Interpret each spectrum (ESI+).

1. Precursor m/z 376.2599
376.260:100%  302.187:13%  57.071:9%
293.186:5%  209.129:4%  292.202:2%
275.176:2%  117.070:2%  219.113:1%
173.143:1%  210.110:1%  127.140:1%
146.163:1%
[M+H]+ of C21H33N3O3, probably CC(C)(C)C(=O)Nc1cc(NC(=O)C(C)(C)C)cc(NC(=O)C(C)(C)C)c1. Confidence 0.72. RT = 281 s.
Peak assignments: m/z 57.071 C4H9+ (piece *C(C)(C)C); m/z 117.070 C9H9+; m/z 209.129 C11H17N2O2+; m/z 219.113 C12H15N2O2+; m/z 275.176 C16H23N2O2+ (piece *c1cc(NC(=O)C(C)(C)C)cc(NC(=O)C(C)(C)C)c1); m/z 292.202 C16H26N3O2+ (piece *Nc1cc(NC(=O)C(C)(C)C)cc(NC(=O)C(C)(C)C)c1); m/z 293.186 C16H25N2O3+ (loss of C5H9N); m/z 302.187 C17H24N3O2+ (loss of C4H10O); m/z 376.260 C21H34N3O3+ precursor
Candidates for C21H33N3O3 [M+H]+, with the chance of each: 0.72 CC(C)(C)C(=O)Nc1cc(NC(=O)C(C)(C)C)cc(NC(=O)C(C)(C)C)c1; 0.28 something else

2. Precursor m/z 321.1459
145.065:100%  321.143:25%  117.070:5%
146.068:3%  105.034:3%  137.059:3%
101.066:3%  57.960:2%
No confident formula. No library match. RT = 285 s

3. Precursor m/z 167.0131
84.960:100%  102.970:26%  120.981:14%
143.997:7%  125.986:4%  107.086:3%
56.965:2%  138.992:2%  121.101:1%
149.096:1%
Reads as inorganic or metal-containing ion. Confidence 0.80. RT = 287 s

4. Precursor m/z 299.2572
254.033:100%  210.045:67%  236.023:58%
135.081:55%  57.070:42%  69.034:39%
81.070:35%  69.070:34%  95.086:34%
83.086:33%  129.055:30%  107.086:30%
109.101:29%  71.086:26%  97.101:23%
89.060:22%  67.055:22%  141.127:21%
Tentative composition C18H35O3+. Confidence 0.69. RT = 294 s.
Peak assignments: m/z 57.070 C4H9+; m/z 67.055 C5H7+; m/z 69.034 C4H5O+; m/z 69.070 C5H9+; m/z 71.086 C5H11+; m/z 81.070 C6H9+; m/z 83.086 C6H11+; m/z 95.086 C7H11+; m/z 97.101 C7H13+; m/z 107.086 C8H11+; m/z 109.101 C8H13+; m/z 129.055 C6H9O3+; m/z 135.081 C9H11O+; m/z 141.127 C9H17O+

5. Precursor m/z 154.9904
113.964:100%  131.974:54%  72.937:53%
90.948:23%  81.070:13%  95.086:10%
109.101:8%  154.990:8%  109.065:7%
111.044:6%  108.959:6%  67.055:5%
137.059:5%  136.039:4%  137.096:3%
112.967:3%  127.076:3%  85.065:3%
Reads as inorganic or metal-containing ion. Confidence 0.80. RT = 298 s

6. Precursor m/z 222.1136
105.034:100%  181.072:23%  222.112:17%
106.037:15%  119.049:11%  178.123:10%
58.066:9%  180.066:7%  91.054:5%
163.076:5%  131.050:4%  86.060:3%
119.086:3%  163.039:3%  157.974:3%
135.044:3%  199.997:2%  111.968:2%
Tentative composition C12H16NO3+. This scan alone may not settle the call. Confidence 0.52. RT = 287 s.
Peak assignments: m/z 58.066 C3H8N+; m/z 91.054 C7H7+; m/z 105.034 C7H5O+; m/z 119.049 C8H7O+; m/z 163.076 C10H11O2+ (loss of C2H5NO); m/z 178.123 C11H16NO+ (loss of CO2); m/z 180.066 C9H10NO3+ (loss of C3H6); m/z 222.112 C12H16NO3+ precursor

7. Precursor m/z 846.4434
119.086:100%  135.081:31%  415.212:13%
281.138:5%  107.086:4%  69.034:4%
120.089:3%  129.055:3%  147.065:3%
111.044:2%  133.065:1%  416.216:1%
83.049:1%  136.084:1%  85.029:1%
Small ions: 135.081 C9H11O+, 119.086 C9H11+. No confident formula. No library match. RT = 290 s

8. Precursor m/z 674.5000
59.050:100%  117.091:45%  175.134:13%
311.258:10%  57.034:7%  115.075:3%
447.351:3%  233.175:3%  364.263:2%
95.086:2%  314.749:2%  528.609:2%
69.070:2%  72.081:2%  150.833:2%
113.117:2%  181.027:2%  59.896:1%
Tentative formulas, best first: C40H68NO7+, score 0.87. If right, neutral C40H67NO7, [M+H]+. Assuming C40H68NO7+: fragment formulas: 311.258 C19H35O3+, 175.134 C9H19O3+, 117.091 C6H13O2+, 59.050 C3H7O+, 57.034 C3H5O+. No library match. RT = 282 s

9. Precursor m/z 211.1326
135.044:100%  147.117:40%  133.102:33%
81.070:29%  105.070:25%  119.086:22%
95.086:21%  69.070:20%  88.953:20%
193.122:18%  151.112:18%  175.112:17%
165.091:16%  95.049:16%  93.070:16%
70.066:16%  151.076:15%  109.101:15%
Losses from the precursor: H2O to 193.122, 2 H2O to 175.112, C2H4O2 to 151.112, CH2O2 + H2O to 147.117. Small ions: 151.112 C10H15O+, 147.117 C11H15+, 133.102 C10H13+, 119.086 C9H11+, 109.101 C8H13+, 105.070 C8H9+, 95.086 C7H11+, 95.049 C6H7O+, 93.070 C7H9+, 81.070 C6H9+, 69.070 C5H9+. No confident formula. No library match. RT = 288 s

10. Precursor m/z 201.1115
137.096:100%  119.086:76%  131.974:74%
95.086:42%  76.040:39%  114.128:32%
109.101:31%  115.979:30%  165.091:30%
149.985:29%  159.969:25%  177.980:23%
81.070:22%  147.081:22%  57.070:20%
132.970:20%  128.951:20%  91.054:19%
Losses from the precursor: 2 H2O to 165.091, 3 H2O to 147.081, CH2O2 + H2O to 137.096. Small ions: 137.096 C9H13O+, 109.101 C8H13+, 95.086 C7H11+, 81.070 C6H9+, 57.070 C4H9+. No confident formula. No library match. RT = 276 s

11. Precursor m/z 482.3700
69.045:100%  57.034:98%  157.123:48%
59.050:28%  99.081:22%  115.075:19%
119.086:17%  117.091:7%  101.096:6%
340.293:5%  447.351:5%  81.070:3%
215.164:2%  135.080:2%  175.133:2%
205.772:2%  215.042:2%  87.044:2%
Tentative composition C24H52NO8+. Confidence 0.69. RT = 290 s.
Peak assignments: m/z 57.034 C3H5O+; m/z 59.050 C3H7O+; m/z 99.081 C6H11O+; m/z 101.096 C6H13O+; m/z 115.075 C6H11O2+; m/z 117.091 C6H13O2+; m/z 119.086 C9H11+; m/z 157.123 C9H17O2+
Candidates for C24H48O8 [M+NH4]+, with the chance of each: 0.15 C=CCOCC(C)OCC(C)OCC(C)OCC(C)OCC(C)OCC(C)OCC(C)O (in silico); 0.85 something else

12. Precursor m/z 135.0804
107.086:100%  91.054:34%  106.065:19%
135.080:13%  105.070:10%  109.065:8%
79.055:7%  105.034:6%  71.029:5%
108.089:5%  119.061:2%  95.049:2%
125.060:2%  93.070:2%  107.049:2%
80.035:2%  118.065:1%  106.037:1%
Likely formula C9H10O ([M+H]+, ion C9H11O+). Confidence 0.86. RT = 289 s.
Peak assignments: m/z 79.055 C6H7+ (loss of C3H4O); m/z 91.054 C7H7+ (loss of C2H4O); m/z 105.034 C7H5O+ (loss of C2H6); m/z 105.070 C8H9+ (loss of CH2O); m/z 107.086 C8H11+ (loss of CO); m/z 109.065 C7H9O+ (loss of C2H2); m/z 135.080 C9H11O+ precursor
Candidates for C9H10O [M+H]+, with the chance of each: 0.15 3,4-Dimethylbenzaldehyde, Cc1ccc(C=O)cc1C; 0.07 2,4-Dimethylbenzaldehyde, Cc1ccc(C=O)c(C)c1; 0.04 3,5-Dimethylbenzaldehyde, Cc1cc(C)cc(C=O)c1; 0.74 something else

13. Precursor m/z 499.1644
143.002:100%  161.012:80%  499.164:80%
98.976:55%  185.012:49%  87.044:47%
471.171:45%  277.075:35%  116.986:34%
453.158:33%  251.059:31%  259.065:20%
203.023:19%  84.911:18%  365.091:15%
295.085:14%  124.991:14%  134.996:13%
Losses from the precursor: CO to 471.171, CH2O2 to 453.158. Small ions: 87.044 C4H7O2+. Tentative formulas, best first: C24H27N4O6S+, score 0.11. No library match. RT = 292 s

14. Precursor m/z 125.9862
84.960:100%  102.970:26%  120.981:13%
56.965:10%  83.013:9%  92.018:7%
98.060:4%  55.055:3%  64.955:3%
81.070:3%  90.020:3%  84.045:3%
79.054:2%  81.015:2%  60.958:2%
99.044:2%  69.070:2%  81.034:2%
Reads as calcium adduct ion (CaC3H4NO2+). Confidence 0.65. RT = 283 s

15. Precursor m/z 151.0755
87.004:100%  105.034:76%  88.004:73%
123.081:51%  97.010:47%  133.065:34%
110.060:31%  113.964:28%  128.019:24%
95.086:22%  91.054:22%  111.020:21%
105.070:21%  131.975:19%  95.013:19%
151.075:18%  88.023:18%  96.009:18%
Ion formula C9H11O2+; adduct and structure open. Possibly formed in the source. Much of the strong signal is not assigned to this ion. RT = 296 s

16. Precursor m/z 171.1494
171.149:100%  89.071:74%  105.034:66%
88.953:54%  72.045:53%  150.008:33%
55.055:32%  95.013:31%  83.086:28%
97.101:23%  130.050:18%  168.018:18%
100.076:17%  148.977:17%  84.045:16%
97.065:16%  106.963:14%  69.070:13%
Likely formula C9H18N2O ([M+H]+, ion C9H19N2O+). Confidence 0.74. RT = 279 s.
Peak assignments: m/z 55.055 C4H7+; m/z 69.070 C5H9+; m/z 72.045 C3H6NO+ (loss of C6H13N); m/z 83.086 C6H11+ (loss of C3H8N2O); m/z 84.045 C4H6NO+ (loss of C5H13N); m/z 89.071 C3H9N2O+ (loss of C6H10); m/z 97.065 C6H9O+ (loss of C3H10N2); m/z 97.101 C7H13+ (loss of C2H6N2O); m/z 100.076 C5H10NO+ (loss of C4H9N); m/z 171.149 C9H19N2O+ precursor

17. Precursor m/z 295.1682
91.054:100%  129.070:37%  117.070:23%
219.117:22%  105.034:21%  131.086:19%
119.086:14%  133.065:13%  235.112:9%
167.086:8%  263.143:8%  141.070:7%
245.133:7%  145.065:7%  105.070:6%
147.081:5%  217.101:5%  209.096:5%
Tentative composition C20H23O2+. Confidence 0.74. RT = 298 s.
Peak assignments: m/z 91.054 C7H7+; m/z 105.034 C7H5O+; m/z 105.070 C8H9+; m/z 117.070 C9H9+; m/z 119.086 C9H11+; m/z 129.070 C10H9+; m/z 131.086 C10H11+; m/z 133.065 C9H9O+; m/z 141.070 C11H9+; m/z 145.065 C10H9O+; m/z 147.081 C10H11O+; m/z 167.086 C13H11+; m/z 209.096 C15H13O+ (loss of C5H10O); m/z 217.101 C17H13+ (loss of C3H10O2); m/z 219.117 C17H15+ (loss of C3H8O2); m/z 235.112 C17H15O+ (loss of C3H8O); m/z 245.133 C19H17+ (loss of CH6O2); m/z 263.143 C19H19O+ (loss of CH4O)
Candidates for C20H22O2 [M+H]+, with the chance of each: 0.10 uab-30, CC(=CC=CC(C)=CC(=O)O)C=C1CCCc2ccccc21; 0.90 something else

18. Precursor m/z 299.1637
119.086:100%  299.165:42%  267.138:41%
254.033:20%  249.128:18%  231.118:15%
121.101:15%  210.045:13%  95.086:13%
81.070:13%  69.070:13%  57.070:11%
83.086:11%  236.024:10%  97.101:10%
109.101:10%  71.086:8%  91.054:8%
Losses from the precursor: CH4O to 267.138. Tentative formulas, best first: C19H23O3+, score 0.62. Assuming C19H23O3+: peaks explained: 267.138 C18H19O2+, 249.128 C18H17O+, 231.118 C18H15+, 121.101 C9H13+, 119.086 C9H11+, 109.101 C8H13+, 97.101 C7H13+, 95.086 C7H11+, 91.054 C7H7+, 83.086 C6H11+, 81.070 C6H9+, 71.086 C5H11+, 69.070 C5H9+, 57.070 C4H9+. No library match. RT = 299 s

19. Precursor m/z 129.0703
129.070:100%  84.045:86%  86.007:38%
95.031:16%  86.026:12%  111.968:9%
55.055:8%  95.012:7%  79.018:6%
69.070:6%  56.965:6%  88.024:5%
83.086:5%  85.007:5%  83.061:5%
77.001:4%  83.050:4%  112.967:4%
Tentative composition C10H9+. Much of the strong signal is not assigned to this ion. RT = 284 s

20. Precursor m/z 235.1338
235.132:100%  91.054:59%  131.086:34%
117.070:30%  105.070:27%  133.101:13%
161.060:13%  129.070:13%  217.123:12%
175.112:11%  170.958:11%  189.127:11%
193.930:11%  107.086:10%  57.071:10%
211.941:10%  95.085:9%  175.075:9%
Likely formula C14H18O3 ([M+H]+, ion C14H19O3+). Confidence 0.78. RT = 286 s.
Peak assignments: m/z 57.071 C4H9+; m/z 91.054 C7H7+; m/z 95.085 C7H11+; m/z 105.070 C8H9+; m/z 107.086 C8H11+; m/z 117.070 C9H9+; m/z 129.070 C10H9+; m/z 131.086 C10H11+; m/z 133.101 C10H13+; m/z 161.060 C10H9O2+ (loss of C4H10O); m/z 175.112 C12H15O+ (loss of C2H4O2); m/z 189.127 C13H17O+ (loss of CH2O2); m/z 217.123 C14H17O2+ (loss of H2O); m/z 235.132 C14H19O3+ precursor

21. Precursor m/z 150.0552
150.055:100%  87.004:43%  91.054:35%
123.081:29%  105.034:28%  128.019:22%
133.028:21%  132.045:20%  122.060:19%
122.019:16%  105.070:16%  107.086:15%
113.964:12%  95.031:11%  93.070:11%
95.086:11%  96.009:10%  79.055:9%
Ion formula C8H8NO2+; adduct and structure open. RT = 286 s

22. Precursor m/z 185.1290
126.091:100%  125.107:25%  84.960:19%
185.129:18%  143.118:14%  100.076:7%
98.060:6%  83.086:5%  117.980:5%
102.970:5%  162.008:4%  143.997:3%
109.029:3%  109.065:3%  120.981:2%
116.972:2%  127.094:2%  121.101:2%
Tentatively N-[3-(2-oxopyrrolidin-1-yl)propyl]acetamide, CC(=O)NCCCN1CCCC1=O (C9H16N2O2, [M+H]+). Confidence 0.50. RT = 289 s.
Peak assignments: m/z 83.086 C6H11+; m/z 98.060 C5H8NO+ (loss of C4H9NO); m/z 100.076 C5H10NO+ (loss of C4H7NO); m/z 125.107 C7H13N2+ (loss of C2H4O2); m/z 126.091 C7H12NO+ (loss of C2H5NO); m/z 143.118 C7H15N2O+ (loss of C2H2O); m/z 185.129 C9H17N2O2+ precursor
Candidates for C9H16N2O2 [M+H]+, with the chance of each: 0.50 N-[3-(2-oxopyrrolidin-1-yl)propyl]acetamide, CC(=O)NCCCN1CCCC1=O; 0.50 something else

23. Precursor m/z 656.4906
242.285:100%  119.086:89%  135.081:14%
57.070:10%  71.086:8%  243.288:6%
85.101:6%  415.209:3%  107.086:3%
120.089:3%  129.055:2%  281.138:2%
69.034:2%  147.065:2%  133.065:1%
Small ions: 135.081 C9H11O+, 119.086 C9H11+, 85.101 C6H13+, 71.086 C5H11+, 57.070 C4H9+. Tentative formulas, best first: C40H66NO6+, score 0.33; C37H70NO6S+, score 0.09. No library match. RT = 292 s

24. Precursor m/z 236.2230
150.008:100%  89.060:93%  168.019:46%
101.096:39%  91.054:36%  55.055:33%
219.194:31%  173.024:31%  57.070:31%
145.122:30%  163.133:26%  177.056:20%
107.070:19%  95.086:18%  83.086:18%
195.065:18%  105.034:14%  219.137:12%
Ion formula C12H30NO3+; adduct and structure open. RT = 299 s

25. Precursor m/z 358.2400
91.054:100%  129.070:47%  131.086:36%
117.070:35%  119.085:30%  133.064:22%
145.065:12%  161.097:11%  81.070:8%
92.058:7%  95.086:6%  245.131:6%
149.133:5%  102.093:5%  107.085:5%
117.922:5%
Likely formula C22H28O3 ([M+NH4]+, ion C22H32NO3+). Confidence 0.86. RT = 298 s.
Peak assignments: m/z 81.070 C6H9+; m/z 91.054 C7H7+; m/z 95.086 C7H11+; m/z 107.085 C8H11+; m/z 117.070 C9H9+; m/z 119.085 C9H11+; m/z 129.070 C10H9+; m/z 131.086 C10H11+; m/z 133.064 C9H9O+; m/z 145.065 C10H9O+; m/z 149.133 C11H17+; m/z 161.097 C11H13O+

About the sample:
Instrument: Q Exactive
Sample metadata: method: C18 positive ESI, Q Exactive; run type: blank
Title: Amerindians UrbanizationGradient
